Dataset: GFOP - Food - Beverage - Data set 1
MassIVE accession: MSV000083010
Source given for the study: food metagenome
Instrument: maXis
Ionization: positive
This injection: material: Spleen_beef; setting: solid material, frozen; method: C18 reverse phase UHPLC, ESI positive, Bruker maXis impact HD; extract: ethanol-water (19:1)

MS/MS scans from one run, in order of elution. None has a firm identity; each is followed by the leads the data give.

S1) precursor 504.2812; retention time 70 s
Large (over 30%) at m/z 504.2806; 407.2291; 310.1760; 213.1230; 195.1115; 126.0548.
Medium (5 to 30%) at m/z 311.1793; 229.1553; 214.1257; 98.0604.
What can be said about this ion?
[M+H]+ of C25H37N5O6; probably O=C(O)C1CCCN1C(=O)C1CCCN1C(=O)C1CCCN1C(=O)C1CCCN1C(=O)C1CCCN1 or a near isomer.
Possible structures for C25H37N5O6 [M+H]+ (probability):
  O=C(O)C1CCCN1C(=O)C1CCCN1C(=O)C1CCCN1C(=O)C1CCCN1C(=O)C1CCCN1 (76%)
  not listed (24%)
Assigned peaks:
  98.0604 = C5H8NO+
  126.0548 = C6H8NO2+
  195.1115 = C10H15N2O2+
  213.1230 = C10H17N2O3+
  229.1553 = C11H21N2O3+
  310.1760 = C15H24N3O4+
  407.2291 = C20H31N4O5+ (C5H7NO lost)
  504.2806 = precursor

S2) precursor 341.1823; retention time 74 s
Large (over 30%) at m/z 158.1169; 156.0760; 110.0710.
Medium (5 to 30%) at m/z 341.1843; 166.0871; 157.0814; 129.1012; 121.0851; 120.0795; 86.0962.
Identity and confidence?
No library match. Ranked ion formulas (unconfirmed): C15H25N4O5+ (score 0.13, explains 89%). Low-mass fragments fit 121.0851 C5H13O3+, 86.0962 C5H12N+.

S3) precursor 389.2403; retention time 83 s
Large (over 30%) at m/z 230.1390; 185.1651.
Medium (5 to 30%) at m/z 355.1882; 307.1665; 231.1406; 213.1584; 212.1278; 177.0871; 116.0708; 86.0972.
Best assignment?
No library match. Formula: undetermined. Low-mass fragments fit 116.0708 C5H10NO2+, 86.0972 C5H12N+. Commonly read as 86.0972 (leucine or isoleucine immonium), though other structures fit.

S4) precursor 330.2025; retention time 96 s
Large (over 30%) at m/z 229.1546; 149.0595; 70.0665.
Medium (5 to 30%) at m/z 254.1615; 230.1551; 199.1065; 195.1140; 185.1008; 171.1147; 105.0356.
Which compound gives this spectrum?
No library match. Ranked ion formulas (unconfirmed): C15H28N3O5+ (score 0.15, explains 67%). Low-mass fragments fit 70.0665 C4H8N+. Commonly read as 70.0665 (proline immonium), though other structures fit.

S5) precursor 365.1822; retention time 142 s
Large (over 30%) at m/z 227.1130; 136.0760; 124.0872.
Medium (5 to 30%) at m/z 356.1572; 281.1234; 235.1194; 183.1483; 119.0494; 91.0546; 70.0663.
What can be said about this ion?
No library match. Formula: undetermined. Low-mass fragments fit 91.0546 C7H7+, 70.0663 C4H8N+. Commonly read as 70.0663 (proline immonium), though other structures fit.

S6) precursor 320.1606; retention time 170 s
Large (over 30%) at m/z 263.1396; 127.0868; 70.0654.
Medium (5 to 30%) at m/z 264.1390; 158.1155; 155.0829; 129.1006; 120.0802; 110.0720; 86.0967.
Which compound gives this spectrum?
[M+H]+ of C16H21N3O4; probably Gly-Pro-Phe, NCC(=O)N1CCCC1C(=O)NC(Cc1ccccc1)C(=O)O or a near isomer.
Possible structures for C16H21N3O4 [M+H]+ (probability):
  Gly-Pro-Phe, NCC(=O)N1CCCC1C(=O)NC(Cc1ccccc1)C(=O)O (75%)
  not listed (25%)
Assigned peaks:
  70.0654 = C4H8N+
  86.0967 = C5H12N+
  110.0720 = C5H8N3+
  120.0802 = C8H10N+
  127.0868 = C6H11N2O+
  129.1006 = C6H13N2O+
  263.1396 = C14H19N2O3+ (C2H3NO lost)

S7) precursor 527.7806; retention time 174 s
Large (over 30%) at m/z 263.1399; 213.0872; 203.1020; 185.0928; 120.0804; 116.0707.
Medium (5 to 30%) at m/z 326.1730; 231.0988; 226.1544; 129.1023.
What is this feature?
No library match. Formula: undetermined. Low-mass fragments fit 116.0707 C5H10NO2+.

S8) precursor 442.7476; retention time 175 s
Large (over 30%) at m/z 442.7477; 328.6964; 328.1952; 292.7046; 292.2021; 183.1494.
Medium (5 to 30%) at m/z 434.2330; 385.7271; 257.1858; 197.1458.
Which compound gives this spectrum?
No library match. Formula: undetermined.
